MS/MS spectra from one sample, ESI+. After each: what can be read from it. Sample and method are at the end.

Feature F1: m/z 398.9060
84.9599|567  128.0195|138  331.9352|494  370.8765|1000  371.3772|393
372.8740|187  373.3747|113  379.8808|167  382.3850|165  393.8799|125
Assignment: Reads as inorganic or metal-containing ion. Observed at 35 s.

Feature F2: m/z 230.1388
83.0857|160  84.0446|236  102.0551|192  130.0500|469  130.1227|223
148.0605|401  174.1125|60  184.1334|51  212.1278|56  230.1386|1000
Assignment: [M+H]+ of C11H19NO4, probably 2-(cyclohexylamino)pentanedioic acid, O=C(O)CCC(NC1CCCCC1)C(=O)O. Class: Carboxylic acids and derivatives. Observed at 119 s.
Peaks: m/z 83.0857 C6H11+ (*C1CCCCC1); m/z 84.0446 C4H6NO+; m/z 102.0551 C4H8NO2+; m/z 130.0500 C5H8NO3+; m/z 130.1227 C7H16NO+; m/z 148.0605 C5H10NO4+ (*NC(CCC(=O)O)C(=O)O); m/z 174.1125 C8H16NO3+; m/z 184.1334 C10H18NO2+; m/z 212.1278 C11H18NO3+; m/z 230.1386 C11H20NO4+ precursor
Candidates for C11H19NO4 [M+H]+, with the chance of each: 72% 2-(cyclohexylamino)pentanedioic acid, O=C(O)CCC(NC1CCCCC1)C(=O)O; 28% none of these

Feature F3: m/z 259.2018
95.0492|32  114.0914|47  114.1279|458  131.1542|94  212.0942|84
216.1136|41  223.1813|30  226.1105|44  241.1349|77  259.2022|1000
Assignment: C13H27N2O3+; most likely C13H26N2O3 as [M+H]+. No structure assigned. This scan alone may not settle the call. Observed at 140 s.
Peaks: m/z 95.0492 C6H7O+; m/z 114.0914 C6H12NO+; m/z 114.1279 C7H16N+; m/z 131.1542 C7H19N2+; m/z 223.1813 C13H23N2O+; m/z 259.2022 C13H27N2O3+ precursor

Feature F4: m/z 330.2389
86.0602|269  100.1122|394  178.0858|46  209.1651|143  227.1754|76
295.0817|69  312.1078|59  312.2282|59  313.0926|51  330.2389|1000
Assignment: Precursor loses H2O to 312.2282. Tentative formulas, best first: C16H32N3O4+ (45% of fragment height). Top candidate: [M+H]+ of C16H31N3O4. If C16H32N3O4+: fragment formulas: 312.2282 C16H30N3O3+, 227.1754 C12H23N2O2+, 209.1651 C12H21N2O+, 178.0858 C10H12NO2+, 100.1122 C6H14N+, 86.0602 C4H8NO+. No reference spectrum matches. Observed at 142 s.

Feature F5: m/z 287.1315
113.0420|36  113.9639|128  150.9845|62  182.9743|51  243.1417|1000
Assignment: Precursor loses CO2 to 243.1417. Tentative formulas, best first: C14H23O4S+ (62% of fragment height). Top candidate: [M+H]+ of C14H22O4S. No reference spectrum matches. Observed at 148 s.

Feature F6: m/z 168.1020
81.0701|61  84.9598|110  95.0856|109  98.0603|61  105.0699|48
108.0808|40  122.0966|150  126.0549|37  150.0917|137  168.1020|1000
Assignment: C9H14NO2+; most likely C9H13NO2 as [M+H]+. No structure assigned. Observed at 160 s.
Peaks: m/z 81.0701 C6H9+; m/z 95.0856 C7H11+; m/z 98.0603 C5H8NO+; m/z 105.0699 C8H9+; m/z 108.0808 C7H10N+; m/z 122.0966 C8H12N+; m/z 126.0549 C6H8NO2+; m/z 150.0917 C9H12NO+; m/z 168.1020 C9H14NO2+ precursor

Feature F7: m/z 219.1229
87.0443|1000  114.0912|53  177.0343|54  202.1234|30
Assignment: Best ion formula, uncertain: C10H19O5+. Observed at 166 s.
Peaks: m/z 87.0443 C4H7O2+

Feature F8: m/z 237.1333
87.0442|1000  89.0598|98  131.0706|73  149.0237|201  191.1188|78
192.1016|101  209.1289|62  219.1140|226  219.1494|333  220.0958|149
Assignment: Low-mass fragments fit 131.0706 C6H11O3+, 89.0598 C4H9O2+, 87.0442 C4H7O2+. No formula scored well. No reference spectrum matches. Observed at 167 s.

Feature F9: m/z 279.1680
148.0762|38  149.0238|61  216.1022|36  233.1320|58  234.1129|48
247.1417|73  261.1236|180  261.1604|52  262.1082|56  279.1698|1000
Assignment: Precursor loses CH4O to 247.1417. No formula scored well. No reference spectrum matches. Observed at 190 s.

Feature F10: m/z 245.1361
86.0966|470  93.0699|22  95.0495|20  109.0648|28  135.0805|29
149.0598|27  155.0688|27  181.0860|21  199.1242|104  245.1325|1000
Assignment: Low-mass fragments fit 86.0966 C5H12N+. No formula scored well. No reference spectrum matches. Observed at 203 s.

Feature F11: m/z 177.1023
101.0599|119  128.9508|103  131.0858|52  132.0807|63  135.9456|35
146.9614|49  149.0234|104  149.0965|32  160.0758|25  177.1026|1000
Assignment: C10H13N2O+; most likely C10H12N2O as [M+H]+. No structure assigned. Observed at 236 s.

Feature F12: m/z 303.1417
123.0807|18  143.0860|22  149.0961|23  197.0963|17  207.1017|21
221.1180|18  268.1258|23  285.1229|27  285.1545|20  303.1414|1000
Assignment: Best ion formula, uncertain: C12H24NaO7+. This ion alone may not settle the call. Observed at 239 s.
Peaks: m/z 123.0807 C8H11O+; m/z 143.0860 C11H11+; m/z 149.0961 C10H13O+; m/z 207.1017 C12H15O3+; m/z 303.1414 C12H24NaO7+ precursor

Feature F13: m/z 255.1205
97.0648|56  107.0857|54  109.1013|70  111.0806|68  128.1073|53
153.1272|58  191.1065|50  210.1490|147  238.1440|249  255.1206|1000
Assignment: Composition C11H20NaO5+; not identified further. This ion alone may not settle the call. Observed at 240 s.
Peaks: m/z 97.0648 C6H9O+; m/z 107.0857 C8H11+; m/z 109.1013 C8H13+; m/z 111.0806 C7H11O+; m/z 153.1272 C10H17O+; m/z 255.1206 C11H20NaO5+ precursor

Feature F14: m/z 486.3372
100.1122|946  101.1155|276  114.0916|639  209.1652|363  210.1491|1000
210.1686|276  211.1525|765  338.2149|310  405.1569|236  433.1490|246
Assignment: Composition C24H45N4O6+; not identified further. What was isolated is the M+1 isotope of that ion. Observed at 273 s.

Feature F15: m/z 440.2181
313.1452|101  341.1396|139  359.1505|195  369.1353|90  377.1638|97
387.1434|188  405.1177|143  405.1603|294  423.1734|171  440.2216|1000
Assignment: No formula scored well. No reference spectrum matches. Observed at 279 s.

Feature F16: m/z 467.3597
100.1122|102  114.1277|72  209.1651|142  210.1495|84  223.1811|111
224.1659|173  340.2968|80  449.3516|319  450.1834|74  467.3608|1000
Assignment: C25H47N4O4+; most likely C25H46N4O4 as [M+H]+. No structure assigned. Class: Lactams. Observed at 311 s.
Peaks: m/z 100.1122 C6H14N+; m/z 114.1277 C7H16N+; m/z 209.1651 C12H21N2O+; m/z 210.1495 C12H20NO2+; m/z 223.1811 C13H23N2O+; m/z 340.2968 C19H38N3O2+; m/z 467.3608 C25H47N4O4+ precursor

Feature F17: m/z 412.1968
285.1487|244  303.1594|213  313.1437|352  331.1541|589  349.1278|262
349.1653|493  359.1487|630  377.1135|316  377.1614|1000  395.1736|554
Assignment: C20H30NO8+; most likely C20H26O8 as [M+NH4]+. No structure assigned. Observed at 329 s.
Peaks: m/z 285.1487 C18H21O3+; m/z 303.1594 C18H23O4+; m/z 313.1437 C19H21O4+; m/z 331.1541 C19H23O5+; m/z 349.1278 C18H21O7+; m/z 349.1653 C19H25O6+; m/z 359.1487 C20H23O6+

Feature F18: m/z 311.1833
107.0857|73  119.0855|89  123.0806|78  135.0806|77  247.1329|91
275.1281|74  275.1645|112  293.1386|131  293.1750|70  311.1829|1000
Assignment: Low-mass fragments fit 119.0855 C9H11+, 107.0857 C8H11+. No formula scored well. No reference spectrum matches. Observed at 336 s.

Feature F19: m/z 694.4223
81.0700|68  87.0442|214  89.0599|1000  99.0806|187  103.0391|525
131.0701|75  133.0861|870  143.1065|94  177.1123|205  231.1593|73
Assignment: C30H64NO16+; most likely C30H60O16 as [M+NH4]+. No structure assigned. Observed at 351 s.
Peaks: m/z 81.0700 C6H9+; m/z 87.0442 C4H7O2+; m/z 89.0599 C4H9O2+; m/z 99.0806 C6H11O+; m/z 103.0391 C4H7O3+; m/z 131.0701 C6H11O3+; m/z 133.0861 C6H13O3+; m/z 143.1065 C8H15O2+; m/z 177.1123 C8H17O4+; m/z 231.1593 C12H23O4+

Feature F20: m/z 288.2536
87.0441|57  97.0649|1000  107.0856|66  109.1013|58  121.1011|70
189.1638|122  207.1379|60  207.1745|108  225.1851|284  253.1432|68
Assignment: C16H34NO3+; most likely C16H30O3 as [M+NH4]+. No structure assigned. Observed at 395 s.
Peaks: m/z 87.0441 C4H7O2+; m/z 97.0649 C6H9O+; m/z 107.0856 C8H11+; m/z 109.1013 C8H13+; m/z 121.1011 C9H13+; m/z 189.1638 C14H21+; m/z 207.1745 C14H23O+; m/z 225.1851 C14H25O2+

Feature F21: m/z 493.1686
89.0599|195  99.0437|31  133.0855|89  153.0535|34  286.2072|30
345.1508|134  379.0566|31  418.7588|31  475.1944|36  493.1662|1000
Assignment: Best ion formula, uncertain: C22H30NaO11+. Observed at 397 s.
Peaks: m/z 89.0599 C4H9O2+; m/z 99.0437 C5H7O2+; m/z 133.0855 C6H13O3+; m/z 493.1662 C22H30NaO11+ precursor

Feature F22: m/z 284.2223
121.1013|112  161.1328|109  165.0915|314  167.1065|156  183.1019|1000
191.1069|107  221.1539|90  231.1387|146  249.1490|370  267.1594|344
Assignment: Best ion formula, uncertain: C16H30NO3+. Observed at 409 s.

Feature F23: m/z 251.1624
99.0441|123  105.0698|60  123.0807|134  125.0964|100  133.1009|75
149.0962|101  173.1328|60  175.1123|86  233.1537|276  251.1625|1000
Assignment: Low-mass fragments fit 149.0962 C10H13O+, 133.1009 C10H13+, 125.0964 C8H13O+, 105.0698 C8H9+, 99.0441 C5H7O2+. No formula scored well. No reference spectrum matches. Observed at 431 s.

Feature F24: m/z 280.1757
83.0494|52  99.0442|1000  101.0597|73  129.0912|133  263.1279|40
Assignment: C12H26NO6+; most likely C12H22O6 as [M+NH4]+. No structure assigned. Observed at 439 s.
Peaks: m/z 83.0494 C5H7O+; m/z 99.0442 C5H7O2+; m/z 101.0597 C5H9O2+; m/z 129.0912 C7H13O2+

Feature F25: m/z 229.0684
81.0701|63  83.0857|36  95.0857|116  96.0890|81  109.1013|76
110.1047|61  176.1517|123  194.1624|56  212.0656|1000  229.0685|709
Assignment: Best ion formula, uncertain: C14H13OS+. Observed at 493 s.
Peaks: m/z 81.0701 C6H9+; m/z 212.0656 C14H12S+•; m/z 229.0685 C14H13OS+ precursor

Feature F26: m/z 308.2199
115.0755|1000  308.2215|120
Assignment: Best ion formula, uncertain: C16H31NNaO3+. Observed at 540 s.
Peaks: m/z 115.0755 C6H11O2+; m/z 308.2215 C16H31NNaO3+ precursor
Candidates for C16H31NO3 [M+Na]+, with the chance of each: 36% Gly-C14:0, CCCCCCCCCCCCCC(=O)NCC(=O)O; 64% none of these

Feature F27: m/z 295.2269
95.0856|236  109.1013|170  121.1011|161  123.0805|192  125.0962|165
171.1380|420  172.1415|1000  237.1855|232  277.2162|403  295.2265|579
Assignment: Composition C18H31O3+; not identified further. Observed at 550 s.
Peaks: m/z 95.0856 C7H11+; m/z 109.1013 C8H13+; m/z 121.1011 C9H13+; m/z 123.0805 C8H11O+; m/z 125.0962 C8H13O+; m/z 171.1380 C10H19O2+; m/z 237.1855 C15H25O2+; m/z 277.2162 C18H29O2+; m/z 295.2265 C18H31O3+ precursor

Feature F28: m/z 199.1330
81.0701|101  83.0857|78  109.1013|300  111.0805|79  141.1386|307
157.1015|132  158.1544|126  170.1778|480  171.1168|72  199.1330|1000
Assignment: Composition C11H19O3+; not identified further. Possibly formed in the source. Observed at 569 s.

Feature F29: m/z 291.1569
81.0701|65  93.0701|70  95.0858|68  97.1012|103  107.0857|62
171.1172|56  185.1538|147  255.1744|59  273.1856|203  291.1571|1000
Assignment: Best ion formula, uncertain: C15H24NaO4+. This ion alone may not settle the call. Observed at 579 s.
Peaks: m/z 81.0701 C6H9+; m/z 93.0701 C7H9+; m/z 95.0858 C7H11+; m/z 97.1012 C7H13+; m/z 107.0857 C8H11+; m/z 171.1172 C13H15+; m/z 185.1538 C11H21O2+; m/z 291.1571 C15H24NaO4+ precursor

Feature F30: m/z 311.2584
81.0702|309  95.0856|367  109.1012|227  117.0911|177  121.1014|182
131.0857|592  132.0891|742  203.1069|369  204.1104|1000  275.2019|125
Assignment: Composition C19H35O3+; not identified further. Observed at 595 s.
Peaks: m/z 81.0702 C6H9+; m/z 95.0856 C7H11+; m/z 109.1012 C8H13+; m/z 117.0911 C6H13O2+; m/z 121.1014 C9H13+; m/z 131.0857 C10H11+

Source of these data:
Source given for the study: environmental samples
Acquired on: Q Exactive
Material: reef water dissolved organic matter
Setting: coral reef
Study: Moorea2021 Diel PearlJam Recharge
Accession: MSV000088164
